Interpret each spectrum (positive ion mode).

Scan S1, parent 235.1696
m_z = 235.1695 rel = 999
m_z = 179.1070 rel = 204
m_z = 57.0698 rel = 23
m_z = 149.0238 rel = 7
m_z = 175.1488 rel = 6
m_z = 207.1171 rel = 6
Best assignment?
Likely formula C15H22O2 ([M+H]+, ion C15H23O2+). Eluted at 1121 s.
Peak formulas, by exact mass: m/z 57.0698 C4H9+ | m/z 179.1070 C11H15O2+ (loss of C4H8) | m/z 235.1695 C15H23O2+ precursor
Chance of each structure for C15H22O2 [M+H]+: butyl 4-tert-butylbenzoate, CCCCOC(=O)c1ccc(C(C)(C)C)cc1, p=26% | butan-2-yl 4-tert-butylbenzoate, CCC(C)OC(=O)c1ccc(C(C)(C)C)cc1, p=7% | other, p=67%

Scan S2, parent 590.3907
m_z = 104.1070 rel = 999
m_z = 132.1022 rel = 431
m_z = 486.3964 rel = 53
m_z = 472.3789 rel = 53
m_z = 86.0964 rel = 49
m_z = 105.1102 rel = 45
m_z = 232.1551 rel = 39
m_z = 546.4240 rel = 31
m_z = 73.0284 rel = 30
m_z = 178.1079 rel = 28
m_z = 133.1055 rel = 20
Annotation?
Small ions: 132.1022 C6H14NO2+, 104.1070 C5H14NO+. Commonly read as 104.1070 (choline), though other structures fit. Eluted at 1073 s.

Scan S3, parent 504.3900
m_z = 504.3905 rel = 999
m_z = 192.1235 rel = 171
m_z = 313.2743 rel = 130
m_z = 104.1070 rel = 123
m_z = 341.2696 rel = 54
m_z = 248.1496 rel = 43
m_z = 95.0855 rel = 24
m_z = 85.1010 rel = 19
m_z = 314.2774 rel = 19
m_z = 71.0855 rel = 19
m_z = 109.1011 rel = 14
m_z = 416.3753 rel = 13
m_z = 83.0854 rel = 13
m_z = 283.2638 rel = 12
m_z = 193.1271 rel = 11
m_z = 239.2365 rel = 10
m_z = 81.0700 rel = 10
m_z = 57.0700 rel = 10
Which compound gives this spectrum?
Candidate ion formulas, none certain: C27H54NO7+ 0.83. If C27H54NO7+: fragments: 341.2696 C20H37O4+, 313.2743 C19H37O3+, 283.2638 C18H35O2+, 248.1496 C11H22NO5+, 239.2365 C16H31O+, 192.1235 C8H18NO4+, 109.1011 C8H13+, 95.0855 C7H11+, 85.1010 C6H13+, 83.0854 C6H11+, 81.0700 C6H9+, 71.0855 C5H11+, 57.0700 C4H9+. Eluted at 1057 s.

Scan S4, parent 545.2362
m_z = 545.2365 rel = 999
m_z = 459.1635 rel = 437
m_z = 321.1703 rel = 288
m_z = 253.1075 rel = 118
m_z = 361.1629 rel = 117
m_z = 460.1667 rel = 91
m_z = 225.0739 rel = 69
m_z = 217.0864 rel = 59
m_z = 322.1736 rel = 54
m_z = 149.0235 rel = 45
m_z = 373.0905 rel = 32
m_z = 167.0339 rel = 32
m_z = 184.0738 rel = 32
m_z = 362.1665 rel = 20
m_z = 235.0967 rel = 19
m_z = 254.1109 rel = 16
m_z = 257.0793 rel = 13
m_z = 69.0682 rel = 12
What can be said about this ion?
Likely formula C27H38O10 ([M+Na]+, ion C27H38NaO10+). Eluted at 1049 s.
Peak formulas, by exact mass: m/z 149.0235 C8H5O3+ | m/z 167.0339 C8H7O4+ | m/z 217.0864 C13H13O3+ | m/z 225.0739 C9H14NaO5+ | m/z 235.0967 C13H15O4+ | m/z 253.1075 C13H17O5+ | m/z 321.1703 C18H25O5+ | m/z 361.1629 C18H26NaO6+ | m/z 373.0905 C17H18NaO8+ | m/z 459.1635 C22H28NaO9+ (loss of C5H10O) | m/z 545.2365 C27H38NaO10+ precursor

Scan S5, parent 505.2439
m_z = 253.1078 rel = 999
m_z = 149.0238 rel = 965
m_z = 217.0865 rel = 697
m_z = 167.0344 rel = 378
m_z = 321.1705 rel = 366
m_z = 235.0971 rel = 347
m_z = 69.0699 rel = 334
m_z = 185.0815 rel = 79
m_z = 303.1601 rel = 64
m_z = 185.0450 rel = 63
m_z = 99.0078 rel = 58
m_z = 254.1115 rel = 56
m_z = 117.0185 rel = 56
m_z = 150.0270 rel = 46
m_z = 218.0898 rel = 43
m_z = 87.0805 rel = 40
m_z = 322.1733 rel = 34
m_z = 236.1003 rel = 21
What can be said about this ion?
Tentative composition C27H37O9+. Eluted at 1048 s.
Peak formulas, by exact mass: m/z 69.0699 C5H9+ | m/z 99.0078 C4H3O3+ | m/z 117.0185 C4H5O4+ | m/z 149.0238 C8H5O3+ | m/z 167.0344 C8H7O4+ | m/z 185.0450 C8H9O5+ | m/z 185.0815 C9H13O4+ | m/z 217.0865 C13H13O3+ | m/z 235.0971 C13H15O4+ | m/z 253.1078 C13H17O5+ | m/z 303.1601 C18H23O4+ | m/z 321.1705 C18H25O5+

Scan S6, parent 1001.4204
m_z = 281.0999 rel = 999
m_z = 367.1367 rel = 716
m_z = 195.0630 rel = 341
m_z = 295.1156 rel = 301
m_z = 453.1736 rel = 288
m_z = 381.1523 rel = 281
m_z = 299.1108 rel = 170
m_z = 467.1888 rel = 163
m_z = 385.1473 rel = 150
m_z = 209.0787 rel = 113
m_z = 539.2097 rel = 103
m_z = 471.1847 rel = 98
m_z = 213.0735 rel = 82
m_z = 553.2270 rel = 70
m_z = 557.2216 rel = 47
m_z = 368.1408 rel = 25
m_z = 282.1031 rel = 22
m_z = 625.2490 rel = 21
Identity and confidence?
Tentative composition C45H70NaO23+. Eluted at 1139 s.
Peak formulas, by exact mass: m/z 195.0630 C8H12NaO4+ | m/z 209.0787 C9H14NaO4+ | m/z 213.0735 C8H14NaO5+ | m/z 281.0999 C12H18NaO6+ | m/z 295.1156 C13H20NaO6+ | m/z 299.1108 C12H20NaO7+ | m/z 367.1367 C16H24NaO8+ | m/z 381.1523 C17H26NaO8+ | m/z 385.1473 C16H26NaO9+ | m/z 453.1736 C20H30NaO10+ | m/z 467.1888 C21H32NaO10+ | m/z 471.1847 C20H32NaO11+

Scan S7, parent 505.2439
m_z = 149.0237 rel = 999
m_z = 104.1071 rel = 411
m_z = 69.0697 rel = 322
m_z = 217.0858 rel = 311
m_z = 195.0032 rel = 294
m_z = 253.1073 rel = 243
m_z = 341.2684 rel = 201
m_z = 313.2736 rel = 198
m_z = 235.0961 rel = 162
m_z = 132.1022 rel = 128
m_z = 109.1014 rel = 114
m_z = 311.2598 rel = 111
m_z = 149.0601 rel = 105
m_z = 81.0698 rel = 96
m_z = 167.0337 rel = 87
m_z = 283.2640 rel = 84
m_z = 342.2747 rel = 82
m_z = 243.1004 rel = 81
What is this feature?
Tentative composition C27H37O9+. Eluted at 1084 s.
Peak formulas, by exact mass: m/z 69.0697 C5H9+ | m/z 81.0698 C6H9+ | m/z 109.1014 C8H13+ | m/z 149.0237 C8H5O3+ | m/z 149.0601 C9H9O2+ | m/z 167.0337 C8H7O4+ | m/z 217.0858 C13H13O3+ | m/z 235.0961 C13H15O4+ | m/z 253.1073 C13H17O5+

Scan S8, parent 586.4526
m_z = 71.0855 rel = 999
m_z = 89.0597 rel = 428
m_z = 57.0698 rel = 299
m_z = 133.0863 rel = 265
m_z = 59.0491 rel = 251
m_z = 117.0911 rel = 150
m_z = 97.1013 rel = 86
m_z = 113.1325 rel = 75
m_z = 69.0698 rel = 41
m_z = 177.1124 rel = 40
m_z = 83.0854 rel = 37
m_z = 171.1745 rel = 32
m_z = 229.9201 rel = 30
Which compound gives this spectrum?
Tentatively CCCCCCCCCCCOCCOCCOCCOCCOCCOCCOCCOCCOCCO or a related isomer (C29H60O10, [M+NH4]+). Likely class: Organooxygen compounds. Eluted at 1136 s.
Peak formulas, by exact mass: m/z 57.0698 C4H9+ | m/z 59.0491 C3H7O+ | m/z 69.0698 C5H9+ | m/z 71.0855 C5H11+ | m/z 89.0597 C4H9O2+ | m/z 97.1013 C7H13+ | m/z 113.1325 C8H17+ | m/z 117.0911 C6H13O2+ | m/z 133.0863 C6H13O3+ | m/z 177.1124 C8H17O4+

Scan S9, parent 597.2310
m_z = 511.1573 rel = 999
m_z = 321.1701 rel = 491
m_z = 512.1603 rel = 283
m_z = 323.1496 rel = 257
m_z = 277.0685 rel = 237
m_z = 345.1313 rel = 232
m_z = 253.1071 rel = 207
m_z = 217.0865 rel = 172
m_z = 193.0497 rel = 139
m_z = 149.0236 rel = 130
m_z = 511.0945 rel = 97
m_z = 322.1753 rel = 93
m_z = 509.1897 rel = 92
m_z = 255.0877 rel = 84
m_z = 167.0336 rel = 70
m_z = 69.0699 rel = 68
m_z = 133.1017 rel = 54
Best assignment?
Likely formula C30H38O11 ([M+Na]+, ion C30H38NaO11+). Another ion of the same compound would help confirm this. Eluted at 1044 s.
Peak formulas, by exact mass: m/z 69.0699 C5H9+ | m/z 133.1017 C10H13+ | m/z 149.0236 C8H5O3+ | m/z 167.0336 C8H7O4+ | m/z 193.0497 C10H9O4+ | m/z 217.0865 C13H13O3+ | m/z 253.1071 C13H17O5+ | m/z 277.0685 C12H14NaO6+ | m/z 321.1701 C18H25O5+ | m/z 323.1496 C17H23O6+ | m/z 345.1313 C17H22NaO6+ | m/z 511.1573 C25H28NaO10+ (loss of C5H10O)

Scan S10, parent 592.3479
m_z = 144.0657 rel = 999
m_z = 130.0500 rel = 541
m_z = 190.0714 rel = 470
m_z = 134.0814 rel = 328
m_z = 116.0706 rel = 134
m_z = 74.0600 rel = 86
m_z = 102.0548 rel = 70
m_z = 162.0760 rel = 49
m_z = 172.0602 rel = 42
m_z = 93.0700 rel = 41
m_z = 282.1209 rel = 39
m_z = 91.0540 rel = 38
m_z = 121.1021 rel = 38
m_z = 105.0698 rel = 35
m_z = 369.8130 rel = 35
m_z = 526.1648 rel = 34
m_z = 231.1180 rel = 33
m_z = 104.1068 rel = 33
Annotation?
Candidate ion formulas, none certain: C32H50NO9+ 0.69. If C32H50NO9+: fragments: 190.0714 C7H12NO5+, 172.0602 C7H10NO4+, 162.0760 C6H12NO4+, 93.0700 C7H9+. Eluted at 1051 s.

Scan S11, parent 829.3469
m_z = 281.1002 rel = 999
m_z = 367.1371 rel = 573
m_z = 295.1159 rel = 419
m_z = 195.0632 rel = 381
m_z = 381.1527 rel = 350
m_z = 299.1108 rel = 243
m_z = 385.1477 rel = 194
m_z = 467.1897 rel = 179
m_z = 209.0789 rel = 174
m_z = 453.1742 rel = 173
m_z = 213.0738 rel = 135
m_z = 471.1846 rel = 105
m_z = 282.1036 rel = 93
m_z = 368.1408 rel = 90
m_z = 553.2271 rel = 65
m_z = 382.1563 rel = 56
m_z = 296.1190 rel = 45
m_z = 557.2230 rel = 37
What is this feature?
Tentative composition C37H58NaO19+. Eluted at 1096 s.
Peak formulas, by exact mass: m/z 195.0632 C8H12NaO4+ | m/z 209.0789 C9H14NaO4+ | m/z 213.0738 C8H14NaO5+ | m/z 281.1002 C12H18NaO6+ | m/z 295.1159 C13H20NaO6+ | m/z 299.1108 C12H20NaO7+ | m/z 367.1371 C16H24NaO8+ | m/z 381.1527 C17H26NaO8+ | m/z 385.1477 C16H26NaO9+ | m/z 453.1742 C20H30NaO10+ | m/z 467.1897 C21H32NaO10+ | m/z 471.1846 C20H32NaO11+

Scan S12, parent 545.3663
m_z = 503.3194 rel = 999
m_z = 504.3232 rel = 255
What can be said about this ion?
Likely formula C27H54O9 ([M+Na]+, ion C27H54NaO9+). Likely class: Organooxygen compounds. Another ion of the same compound would help confirm this. Eluted at 1067 s.
Peak formulas, by exact mass: m/z 503.3194 C24H48NaO9+ (loss of C3H6)

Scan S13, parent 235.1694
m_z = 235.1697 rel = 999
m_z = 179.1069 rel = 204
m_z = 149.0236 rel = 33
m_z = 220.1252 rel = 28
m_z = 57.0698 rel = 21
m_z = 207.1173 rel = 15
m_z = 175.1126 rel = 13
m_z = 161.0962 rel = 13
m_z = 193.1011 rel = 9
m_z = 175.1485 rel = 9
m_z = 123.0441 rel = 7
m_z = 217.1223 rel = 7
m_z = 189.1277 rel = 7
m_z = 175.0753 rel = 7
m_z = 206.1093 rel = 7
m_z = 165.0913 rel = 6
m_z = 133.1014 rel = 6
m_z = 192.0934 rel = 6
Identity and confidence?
Likely formula C15H22O2 ([M+H]+, ion C15H23O2+). Eluted at 1136 s.
Peak formulas, by exact mass: m/z 57.0698 C4H9+ | m/z 161.0962 C11H13O+ (loss of C4H10O) | m/z 175.1126 C12H15O+ (loss of C3H8O) | m/z 175.1485 C13H19+ (loss of C2H4O2) | m/z 179.1069 C11H15O2+ (loss of C4H8) | m/z 235.1697 C15H23O2+ precursor
Chance of each structure for C15H22O2 [M+H]+: Petasol, C=C(C)C1CC2(C)C(=CC1=O)CCC(O)C2C, p=36% | other, p=64%

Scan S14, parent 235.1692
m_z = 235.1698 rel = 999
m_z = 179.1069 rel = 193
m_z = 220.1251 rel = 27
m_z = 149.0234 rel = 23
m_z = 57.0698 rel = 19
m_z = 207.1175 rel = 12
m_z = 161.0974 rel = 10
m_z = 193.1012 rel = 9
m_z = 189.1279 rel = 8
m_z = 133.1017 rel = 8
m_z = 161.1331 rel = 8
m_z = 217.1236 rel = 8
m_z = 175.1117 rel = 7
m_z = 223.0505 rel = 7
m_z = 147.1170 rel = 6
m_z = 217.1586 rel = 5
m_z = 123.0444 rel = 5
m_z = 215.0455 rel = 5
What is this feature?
[M+H]+ of C15H22O2; best candidate, uncertain: CCc1ccc(C(=O)OC(CC)C(C)C)cc1. Eluted at 1135 s.
Peak formulas, by exact mass: m/z 57.0698 C4H9+ | m/z 133.1017 C10H13+ | m/z 161.1331 C12H17+ (loss of C3H6O2) | m/z 179.1069 C11H15O2+ (loss of C4H8) | m/z 189.1279 C13H17O+ (loss of C2H6O) | m/z 235.1698 C15H23O2+ precursor
Chance of each structure for C15H22O2 [M+H]+: CCc1ccc(C(=O)OC(CC)C(C)C)cc1, p=52% | other, p=48%

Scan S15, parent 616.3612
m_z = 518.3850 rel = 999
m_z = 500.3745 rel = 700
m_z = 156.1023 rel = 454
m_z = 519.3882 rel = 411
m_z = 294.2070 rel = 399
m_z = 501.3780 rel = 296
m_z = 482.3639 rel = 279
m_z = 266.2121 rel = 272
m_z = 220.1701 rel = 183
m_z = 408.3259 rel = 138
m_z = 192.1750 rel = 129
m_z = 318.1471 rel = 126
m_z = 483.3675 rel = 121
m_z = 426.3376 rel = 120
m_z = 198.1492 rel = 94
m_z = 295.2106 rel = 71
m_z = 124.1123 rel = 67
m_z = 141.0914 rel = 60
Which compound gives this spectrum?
Losses from the precursor: H3PO4 to 518.3850. Small ions: 156.1023 C8H14NO2+, 141.0914 C8H13O2+, 124.1123 C8H14N+. Eluted at 1069 s.

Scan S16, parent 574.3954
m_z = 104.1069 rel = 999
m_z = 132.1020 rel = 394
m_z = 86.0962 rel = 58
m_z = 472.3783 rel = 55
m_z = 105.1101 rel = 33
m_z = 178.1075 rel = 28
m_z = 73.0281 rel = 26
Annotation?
Likely formula C30H55NO9 ([M+H]+, ion C30H56NO9+). This scan alone may not settle the call. Eluted at 1081 s.
Peak formulas, by exact mass: m/z 86.0962 C5H12N+ | m/z 104.1069 C5H14NO+ | m/z 132.1020 C6H14NO2+

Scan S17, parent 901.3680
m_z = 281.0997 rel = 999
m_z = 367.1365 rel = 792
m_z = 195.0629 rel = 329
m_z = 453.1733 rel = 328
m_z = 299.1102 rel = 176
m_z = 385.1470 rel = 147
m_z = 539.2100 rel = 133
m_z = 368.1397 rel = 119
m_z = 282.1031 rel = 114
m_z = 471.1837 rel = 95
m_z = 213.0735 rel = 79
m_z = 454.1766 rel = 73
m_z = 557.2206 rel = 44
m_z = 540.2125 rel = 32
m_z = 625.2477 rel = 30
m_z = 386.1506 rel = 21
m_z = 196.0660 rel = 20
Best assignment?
Likely CC(O)CC(=O)OC(C)CC(=O)OC(C)CC(=O)OC(C)CC(=O)OC(C)CC(=O)OC(C)CC(=O)OC(C)CC(=O)OC(C)CC(=O)OC(C)CC(=O)OC(C)CC(=O)O (C40H62O21, [M+Na]+). Likely class: Carboxylic acids and derivatives. Eluted at 1062 s.
Peak formulas, by exact mass: m/z 195.0629 C8H12NaO4+ | m/z 213.0735 C8H14NaO5+ | m/z 281.0997 C12H18NaO6+ | m/z 299.1102 C12H20NaO7+ | m/z 367.1365 C16H24NaO8+ | m/z 385.1470 C16H26NaO9+ | m/z 453.1733 C20H30NaO10+ | m/z 471.1837 C20H32NaO11+ | m/z 539.2100 C24H36NaO12+ | m/z 557.2206 C24H38NaO13+
Chance of each structure for C40H62O21 [M+Na]+: CC(O)CC(=O)OC(C)CC(=O)OC(C)CC(=O)OC(C)CC(=O)OC(C)CC(=O)OC(C)CC(=O)OC(C)CC(=O)OC(C)CC(=O)OC(C)CC(=O)OC(C)CC(=O)O, p=77% | other, p=23%

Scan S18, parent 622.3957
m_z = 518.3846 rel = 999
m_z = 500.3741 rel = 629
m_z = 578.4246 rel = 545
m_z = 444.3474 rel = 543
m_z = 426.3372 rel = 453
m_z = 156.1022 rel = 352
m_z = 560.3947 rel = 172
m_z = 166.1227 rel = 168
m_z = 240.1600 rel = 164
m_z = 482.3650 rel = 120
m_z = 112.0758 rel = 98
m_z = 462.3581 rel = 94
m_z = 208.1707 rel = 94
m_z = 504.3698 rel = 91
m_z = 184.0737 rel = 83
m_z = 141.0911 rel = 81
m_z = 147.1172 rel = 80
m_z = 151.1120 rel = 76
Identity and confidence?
Tentative composition C34H56NO9+. Eluted at 1055 s.
Peak formulas, by exact mass: m/z 112.0758 C6H10NO+ | m/z 141.0911 C8H13O2+ | m/z 147.1172 C11H15+ | m/z 151.1120 C10H15O+ | m/z 156.1022 C8H14NO2+ | m/z 166.1227 C10H16NO+ | m/z 208.1707 C13H22NO+ | m/z 240.1600 C13H22NO3+ | m/z 426.3372 C28H44NO2+ | m/z 444.3474 C28H46NO3+ | m/z 462.3581 C28H48NO4+ | m/z 500.3741 C31H50NO4+ | m/z 504.3698 C30H50NO5+ | m/z 518.3846 C31H52NO5+ | m/z 560.3947 C33H54NO6+ (loss of CH2O3)

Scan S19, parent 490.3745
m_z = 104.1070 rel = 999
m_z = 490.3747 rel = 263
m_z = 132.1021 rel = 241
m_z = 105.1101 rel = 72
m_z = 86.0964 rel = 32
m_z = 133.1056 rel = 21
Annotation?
[M+H]+ of C26H51NO7; probably LDGCC 16:0, CCCCCCCCCCCCCCCC(=O)OCC(O)COC(OCC[N+](C)(C)C)C(=O)[O-] or a near isomer. Eluted at 1064 s.
Peak formulas, by exact mass: m/z 104.1070 C5H14NO+ | m/z 132.1021 C6H14NO2+ | m/z 490.3747 C26H52NO7+ precursor
Chance of each structure for C26H51NO7 [M+H]+: LDGCC 16:0, CCCCCCCCCCCCCCCC(=O)OCC(O)COC(OCC[N+](C)(C)C)C(=O)[O-], p=84% | other, p=16%

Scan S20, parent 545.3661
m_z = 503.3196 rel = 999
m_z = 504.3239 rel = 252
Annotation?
Likely formula C27H54O9 ([M+Na]+, ion C27H54NaO9+). Likely class: Organooxygen compounds. Another ion of the same compound would help confirm this. Eluted at 1076 s.
Peak formulas, by exact mass: m/z 503.3196 C24H48NaO9+ (loss of C3H6)

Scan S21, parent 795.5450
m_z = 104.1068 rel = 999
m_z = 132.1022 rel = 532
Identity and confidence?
Tentative composition C39H80NaO14+. Another ion of the same compound would help confirm this. Eluted at 1099 s.

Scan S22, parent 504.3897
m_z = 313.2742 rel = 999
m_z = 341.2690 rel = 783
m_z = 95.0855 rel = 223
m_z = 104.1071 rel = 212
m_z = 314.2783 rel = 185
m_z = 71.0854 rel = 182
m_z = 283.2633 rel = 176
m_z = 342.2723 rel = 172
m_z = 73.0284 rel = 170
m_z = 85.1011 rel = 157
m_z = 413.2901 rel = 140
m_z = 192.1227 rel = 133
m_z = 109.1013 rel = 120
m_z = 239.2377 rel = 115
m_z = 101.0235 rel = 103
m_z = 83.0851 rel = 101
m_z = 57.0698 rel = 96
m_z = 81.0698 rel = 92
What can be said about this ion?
Candidate ion formulas, none certain: C27H54NO7+ 0.71. If C27H54NO7+: assigned ions: 341.2690 C20H37O4+, 313.2742 C19H37O3+, 283.2633 C18H35O2+, 239.2377 C16H31O+, 192.1227 C8H18NO4+, 109.1013 C8H13+, 101.0235 C4H5O3+, 95.0855 C7H11+, 85.1011 C6H13+, 83.0851 C6H11+, 81.0698 C6H9+, 73.0284 C3H5O2+, 71.0854 C5H11+, 57.0698 C4H9+. Eluted at 1068 s.

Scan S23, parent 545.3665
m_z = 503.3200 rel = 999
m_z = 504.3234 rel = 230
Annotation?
Likely formula C27H54O9 ([M+Na]+, ion C27H54NaO9+). Likely class: Organooxygen compounds. Another ion of the same compound would help confirm this. Eluted at 1076 s.
Peak formulas, by exact mass: m/z 503.3200 C24H48NaO9+ (loss of C3H6)

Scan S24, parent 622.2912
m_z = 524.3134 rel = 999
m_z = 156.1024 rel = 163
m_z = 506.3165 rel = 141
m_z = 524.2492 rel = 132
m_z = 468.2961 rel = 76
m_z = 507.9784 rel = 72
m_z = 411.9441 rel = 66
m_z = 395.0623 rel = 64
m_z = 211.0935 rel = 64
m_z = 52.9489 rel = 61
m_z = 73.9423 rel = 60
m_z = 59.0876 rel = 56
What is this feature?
Losses from the precursor: H3PO4 to 524.3134. Small ions: 156.1024 C8H14NO2+. Eluted at 1085 s.

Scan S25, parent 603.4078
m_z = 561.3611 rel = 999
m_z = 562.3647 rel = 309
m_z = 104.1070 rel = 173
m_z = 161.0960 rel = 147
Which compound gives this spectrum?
Likely formula C30H60O10 ([M+Na]+, ion C30H60NaO10+). Likely class: Organooxygen compounds. Another ion of the same compound would help confirm this. Eluted at 1111 s.
Peak formulas, by exact mass: m/z 161.0960 C11H13O+ | m/z 561.3611 C27H54NaO10+ (loss of C3H6)

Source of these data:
Source given for the study: environmental samples
MS platform: Q Exactive
Preparation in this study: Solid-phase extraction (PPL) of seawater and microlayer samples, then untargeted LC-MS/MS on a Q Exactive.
Sample: extract: solid-phase extraction (PPL); material: total organic matter; setting: seaspray mesocosm
Study: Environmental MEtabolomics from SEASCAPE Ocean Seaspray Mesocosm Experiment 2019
